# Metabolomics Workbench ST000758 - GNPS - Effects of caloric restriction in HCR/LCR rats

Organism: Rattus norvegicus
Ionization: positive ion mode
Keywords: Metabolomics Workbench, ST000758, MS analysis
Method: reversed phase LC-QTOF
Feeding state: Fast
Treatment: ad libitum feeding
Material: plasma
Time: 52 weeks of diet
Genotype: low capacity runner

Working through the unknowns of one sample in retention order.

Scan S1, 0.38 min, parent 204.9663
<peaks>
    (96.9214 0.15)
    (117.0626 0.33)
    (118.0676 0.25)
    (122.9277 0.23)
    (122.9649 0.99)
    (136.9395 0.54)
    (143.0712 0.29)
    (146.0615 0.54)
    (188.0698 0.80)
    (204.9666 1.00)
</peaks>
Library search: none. No formula scored well.

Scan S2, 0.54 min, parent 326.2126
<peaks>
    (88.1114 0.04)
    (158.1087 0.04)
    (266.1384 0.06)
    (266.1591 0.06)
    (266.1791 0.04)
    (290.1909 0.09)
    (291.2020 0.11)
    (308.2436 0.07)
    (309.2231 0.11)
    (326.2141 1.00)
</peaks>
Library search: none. No formula scored well. By mass alone: 88.1114 C5H14N+.

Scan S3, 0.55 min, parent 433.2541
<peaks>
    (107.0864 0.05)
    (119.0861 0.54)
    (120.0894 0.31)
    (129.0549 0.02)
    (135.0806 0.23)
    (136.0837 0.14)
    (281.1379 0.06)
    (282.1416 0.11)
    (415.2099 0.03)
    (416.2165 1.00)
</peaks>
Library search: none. Ranked ion formulas (unconfirmed): C20H37N2O8+ (79% of fragment height). By mass alone: 119.0861 C9H11+.

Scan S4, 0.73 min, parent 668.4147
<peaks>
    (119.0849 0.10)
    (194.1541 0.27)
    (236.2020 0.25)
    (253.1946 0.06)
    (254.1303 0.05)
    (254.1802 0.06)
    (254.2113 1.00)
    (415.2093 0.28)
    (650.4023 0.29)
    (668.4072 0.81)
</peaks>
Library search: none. Ranked ion formulas (unconfirmed): C32H63NO11P+ (87% of fragment height). By mass alone: 119.0849 C9H11+.

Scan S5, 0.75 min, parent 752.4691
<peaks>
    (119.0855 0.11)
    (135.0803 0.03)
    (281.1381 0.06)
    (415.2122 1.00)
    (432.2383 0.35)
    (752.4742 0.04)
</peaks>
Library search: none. Ranked ion formulas (unconfirmed): C37H71NO12P+ (100% of fragment height). By mass alone: 119.0855 C9H11+.

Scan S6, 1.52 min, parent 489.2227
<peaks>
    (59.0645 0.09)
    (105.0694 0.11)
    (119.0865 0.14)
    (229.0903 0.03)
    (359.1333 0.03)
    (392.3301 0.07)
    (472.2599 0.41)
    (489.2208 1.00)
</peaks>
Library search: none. No formula scored well. By mass alone: 119.0865 C9H11+, 105.0694 C8H9+.

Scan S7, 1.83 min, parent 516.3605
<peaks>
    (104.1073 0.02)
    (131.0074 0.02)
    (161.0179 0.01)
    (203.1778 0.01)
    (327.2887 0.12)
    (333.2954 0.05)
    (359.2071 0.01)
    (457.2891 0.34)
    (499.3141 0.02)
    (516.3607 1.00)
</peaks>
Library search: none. No formula scored well. Mass differences fit C3H9N to 457.2891. By mass alone: 104.1073 C5H14NO+.

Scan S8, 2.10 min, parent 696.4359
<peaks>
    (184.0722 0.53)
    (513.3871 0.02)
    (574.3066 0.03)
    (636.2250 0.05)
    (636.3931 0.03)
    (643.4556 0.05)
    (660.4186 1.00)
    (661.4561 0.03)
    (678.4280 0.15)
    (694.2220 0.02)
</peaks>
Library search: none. No formula scored well. Mass differences fit H2O to 678.4280, 2 H2O to 660.4186.

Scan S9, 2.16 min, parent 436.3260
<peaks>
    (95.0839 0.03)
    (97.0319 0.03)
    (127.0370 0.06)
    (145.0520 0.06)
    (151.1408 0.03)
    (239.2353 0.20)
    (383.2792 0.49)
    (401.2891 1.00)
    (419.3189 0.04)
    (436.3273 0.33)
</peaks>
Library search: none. Ranked ion formulas (unconfirmed): C22H46NO7+ (48% of fragment height). Assuming C22H46NO7+: fragment formulas: 401.2891 C22H41O6+, 383.2792 C22H39O5+. Mass differences fit H2O + NH3 to 401.2891.

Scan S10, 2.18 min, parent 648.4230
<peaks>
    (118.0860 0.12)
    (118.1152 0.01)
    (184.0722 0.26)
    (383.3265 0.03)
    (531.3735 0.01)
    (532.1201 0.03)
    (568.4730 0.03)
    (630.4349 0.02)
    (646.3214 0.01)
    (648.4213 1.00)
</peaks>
Ion C33H63NO9P+, likely [M+H]+ of C33H62NO9P; structure open.
Peak assignments: 118.0860 = C5H12NO2+ | 184.0722 = C9H12O4+• | 648.4213 = C33H63NO9P+ precursor

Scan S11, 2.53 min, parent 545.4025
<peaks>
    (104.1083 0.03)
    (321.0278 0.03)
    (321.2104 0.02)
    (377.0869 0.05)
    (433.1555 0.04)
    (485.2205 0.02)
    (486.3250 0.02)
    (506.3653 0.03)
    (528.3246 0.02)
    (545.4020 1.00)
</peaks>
Best ion formula, uncertain: C28H58NaO8+. This ion alone may not settle the call.

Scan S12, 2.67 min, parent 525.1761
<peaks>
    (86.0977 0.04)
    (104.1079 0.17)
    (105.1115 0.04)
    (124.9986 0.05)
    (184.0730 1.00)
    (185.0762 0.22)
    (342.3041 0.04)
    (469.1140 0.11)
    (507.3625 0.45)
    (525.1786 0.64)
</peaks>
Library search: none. No formula scored well. Mass differences fit C4H8 to 469.1140. By mass alone: 104.1079 C5H14NO+. Often a marker: 104.1079 (choline); isomers are possible.

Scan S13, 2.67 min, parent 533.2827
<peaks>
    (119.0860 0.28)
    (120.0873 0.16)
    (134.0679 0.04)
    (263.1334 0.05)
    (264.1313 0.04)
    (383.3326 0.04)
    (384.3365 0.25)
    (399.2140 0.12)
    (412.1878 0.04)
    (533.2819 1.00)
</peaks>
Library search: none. No formula scored well. By mass alone: 119.0860 C9H11+.

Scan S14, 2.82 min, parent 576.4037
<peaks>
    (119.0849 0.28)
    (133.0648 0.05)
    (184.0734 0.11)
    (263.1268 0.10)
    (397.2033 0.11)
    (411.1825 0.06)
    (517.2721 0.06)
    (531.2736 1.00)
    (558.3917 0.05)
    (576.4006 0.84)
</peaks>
Best ion formula, uncertain: C30H59NO7P+.

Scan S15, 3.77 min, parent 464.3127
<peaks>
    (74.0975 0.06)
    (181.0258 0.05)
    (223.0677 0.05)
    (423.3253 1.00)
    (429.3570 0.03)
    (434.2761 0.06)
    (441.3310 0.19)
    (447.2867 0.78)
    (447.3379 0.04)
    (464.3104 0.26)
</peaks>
Best ion formula, uncertain: C23H47NO6P+. This spectrum alone may not be enough to confirm it.

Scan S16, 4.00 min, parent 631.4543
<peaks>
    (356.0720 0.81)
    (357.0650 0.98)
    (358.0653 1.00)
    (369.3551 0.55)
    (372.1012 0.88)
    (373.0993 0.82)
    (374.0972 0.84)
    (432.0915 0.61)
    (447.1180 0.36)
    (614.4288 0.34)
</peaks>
Best ion formula, uncertain: C38H63O7+. This ion alone may not settle the call. Some main peaks are unassigned, so the spectrum may be mixed.

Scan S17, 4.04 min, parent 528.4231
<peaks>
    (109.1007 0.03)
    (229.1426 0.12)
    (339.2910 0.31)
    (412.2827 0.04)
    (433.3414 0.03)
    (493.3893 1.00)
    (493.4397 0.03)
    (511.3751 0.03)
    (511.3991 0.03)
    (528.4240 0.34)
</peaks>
Ion C30H58NO6+, likely [M+NH4]+ of C30H54O6; structure open. Class: Glycerolipids. A better scan would help confirm this.
Peak assignments: 229.1426 = C12H21O4+ | 339.2910 = C21H39O3+ | 493.3893 = C30H53O5+ loss of H2O + NH3 | 528.4240 = C30H58NO6+ precursor

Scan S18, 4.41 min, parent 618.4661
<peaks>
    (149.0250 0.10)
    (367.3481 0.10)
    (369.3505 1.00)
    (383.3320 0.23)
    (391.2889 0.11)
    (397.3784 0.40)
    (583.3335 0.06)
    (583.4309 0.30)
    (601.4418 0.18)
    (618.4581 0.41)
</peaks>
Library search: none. No formula scored well. Mass differences fit NH3 to 601.4418, H2O + NH3 to 583.4309.

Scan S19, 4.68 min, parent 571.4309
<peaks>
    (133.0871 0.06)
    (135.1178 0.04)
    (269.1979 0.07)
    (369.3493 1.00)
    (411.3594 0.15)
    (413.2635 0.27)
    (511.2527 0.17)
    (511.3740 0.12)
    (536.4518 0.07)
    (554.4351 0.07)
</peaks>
Best ion formula, uncertain: C36H59O5+. A better scan would help confirm this.

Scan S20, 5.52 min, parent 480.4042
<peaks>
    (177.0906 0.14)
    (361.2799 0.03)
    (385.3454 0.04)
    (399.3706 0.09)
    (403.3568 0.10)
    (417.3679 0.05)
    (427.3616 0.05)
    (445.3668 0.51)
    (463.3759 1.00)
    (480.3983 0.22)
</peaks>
Best ion formula, uncertain: C29H54NO4+. This ion alone may not settle the call.

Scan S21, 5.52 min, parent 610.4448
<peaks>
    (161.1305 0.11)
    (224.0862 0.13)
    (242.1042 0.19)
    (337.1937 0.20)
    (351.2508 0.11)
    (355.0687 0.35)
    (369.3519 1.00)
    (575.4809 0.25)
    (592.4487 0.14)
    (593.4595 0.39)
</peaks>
Best ion formula, uncertain: C38H60NO5+.

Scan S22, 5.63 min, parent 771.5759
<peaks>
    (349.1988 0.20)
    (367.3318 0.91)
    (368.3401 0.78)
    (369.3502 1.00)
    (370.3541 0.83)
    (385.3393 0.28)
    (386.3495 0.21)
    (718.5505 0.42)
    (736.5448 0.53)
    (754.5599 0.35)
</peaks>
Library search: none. No formula scored well. Mass differences fit H2O + NH3 to 736.5448.

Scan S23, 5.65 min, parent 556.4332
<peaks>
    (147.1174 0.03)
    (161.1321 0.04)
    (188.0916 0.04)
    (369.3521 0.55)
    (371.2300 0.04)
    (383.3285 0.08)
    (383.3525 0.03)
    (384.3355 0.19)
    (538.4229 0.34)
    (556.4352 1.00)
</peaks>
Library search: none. Ranked ion formulas (unconfirmed): C33H59NNaO4+ (80% of fragment height). Mass differences fit H2O to 538.4229. By mass alone: 161.1321 C12H17+, 147.1174 C11H15+.

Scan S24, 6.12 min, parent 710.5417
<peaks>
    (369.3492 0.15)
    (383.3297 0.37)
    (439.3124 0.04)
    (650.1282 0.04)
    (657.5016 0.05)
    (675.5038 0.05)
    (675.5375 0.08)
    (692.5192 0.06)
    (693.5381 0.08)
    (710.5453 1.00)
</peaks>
Best ion formula, uncertain: C39H78NNaO6P+. This ion alone may not settle the call.

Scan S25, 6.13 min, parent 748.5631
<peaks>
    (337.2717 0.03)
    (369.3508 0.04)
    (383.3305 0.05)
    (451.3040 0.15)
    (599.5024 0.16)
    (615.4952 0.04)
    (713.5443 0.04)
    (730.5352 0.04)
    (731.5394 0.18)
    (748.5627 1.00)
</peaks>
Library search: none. Ranked ion formulas (unconfirmed): C43H78N3O5S+ (90% of fragment height). Mass differences fit NH3 to 731.5394.

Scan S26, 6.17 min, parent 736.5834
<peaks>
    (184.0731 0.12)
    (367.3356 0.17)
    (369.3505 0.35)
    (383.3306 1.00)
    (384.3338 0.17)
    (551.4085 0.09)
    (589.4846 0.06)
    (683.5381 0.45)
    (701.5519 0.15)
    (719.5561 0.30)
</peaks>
Best ion formula, uncertain: C47H78NO5+.
Peak assignments: 184.0731 = C9H12O4+• | 367.3356 = C27H43+ | 369.3505 = C27H45+ | 383.3306 = C27H43O+ | 551.4085 = C36H55O4+ | 589.4846 = C37H65O5+ | 683.5381 = C47H71O3+ loss of 2 H2O + NH3 | 701.5519 = C47H73O4+ loss of H2O + NH3

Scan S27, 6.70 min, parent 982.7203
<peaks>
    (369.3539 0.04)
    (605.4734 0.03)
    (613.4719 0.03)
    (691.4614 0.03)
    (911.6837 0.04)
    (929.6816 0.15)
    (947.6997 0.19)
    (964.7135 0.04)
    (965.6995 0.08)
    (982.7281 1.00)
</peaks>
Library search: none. No formula scored well. Mass differences fit NH3 to 965.6995, H2O to 964.7135.

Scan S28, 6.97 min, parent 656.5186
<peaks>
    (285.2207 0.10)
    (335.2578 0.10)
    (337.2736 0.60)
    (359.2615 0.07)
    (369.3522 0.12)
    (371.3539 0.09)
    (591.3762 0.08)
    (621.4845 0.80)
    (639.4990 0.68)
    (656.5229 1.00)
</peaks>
Best ion formula, uncertain: C41H70NO5+. Class: Glycerolipids. A better scan would help confirm this.
Peak assignments: 285.2207 = C20H29O+ | 335.2578 = C21H35O3+ | 337.2736 = C21H37O3+ | 369.3522 = C27H45+ | 371.3539 = C23H47O3+ | 639.4990 = C41H67O5+ loss of NH3 | 656.5229 = C41H70NO5+ precursor

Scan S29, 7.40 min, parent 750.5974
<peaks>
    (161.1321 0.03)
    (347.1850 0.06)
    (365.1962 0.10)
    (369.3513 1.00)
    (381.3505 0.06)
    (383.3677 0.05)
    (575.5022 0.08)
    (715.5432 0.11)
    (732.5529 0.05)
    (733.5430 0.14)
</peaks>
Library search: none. Ranked ion formulas (unconfirmed): C41H85NO8P+ (75% of fragment height). Top candidate: [M+H]+ of C41H84NO8P. Assuming C41H85NO8P+: main product ions: 383.3677 C28H47+, 381.3505 C28H45+, 369.3513 C27H45+.

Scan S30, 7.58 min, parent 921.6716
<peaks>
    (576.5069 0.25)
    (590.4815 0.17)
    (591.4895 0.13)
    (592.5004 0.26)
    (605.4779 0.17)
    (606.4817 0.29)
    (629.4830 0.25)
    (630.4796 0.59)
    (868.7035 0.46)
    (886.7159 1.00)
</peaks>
Best ion formula, uncertain: C55H94NaO9+. This ion alone may not settle the call.

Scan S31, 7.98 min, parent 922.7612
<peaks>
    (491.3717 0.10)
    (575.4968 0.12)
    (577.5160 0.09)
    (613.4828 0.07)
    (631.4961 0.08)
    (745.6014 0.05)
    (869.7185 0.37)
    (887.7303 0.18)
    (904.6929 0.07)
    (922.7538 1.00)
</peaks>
Best ion formula, uncertain: C55H102NO9+. What was isolated is the M+2 isotope of that ion.

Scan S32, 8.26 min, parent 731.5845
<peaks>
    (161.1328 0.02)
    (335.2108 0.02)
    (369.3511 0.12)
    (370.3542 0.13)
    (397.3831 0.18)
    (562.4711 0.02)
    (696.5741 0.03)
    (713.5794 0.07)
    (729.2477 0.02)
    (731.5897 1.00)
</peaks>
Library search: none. No formula scored well. Mass differences fit H2O to 713.5794. By mass alone: 161.1328 C12H17+.

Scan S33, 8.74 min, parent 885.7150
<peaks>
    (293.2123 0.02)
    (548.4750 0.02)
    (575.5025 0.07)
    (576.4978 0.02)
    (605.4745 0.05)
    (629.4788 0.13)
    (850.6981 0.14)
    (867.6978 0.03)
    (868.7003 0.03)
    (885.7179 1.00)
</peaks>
Composition C55H97O8+; not identified further. This ion alone may not settle the call.

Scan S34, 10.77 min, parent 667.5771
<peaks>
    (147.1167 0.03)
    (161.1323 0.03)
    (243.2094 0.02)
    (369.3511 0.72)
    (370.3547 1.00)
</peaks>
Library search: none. Ranked ion formulas (unconfirmed): C43H75N2O3+ (91% of fragment height).
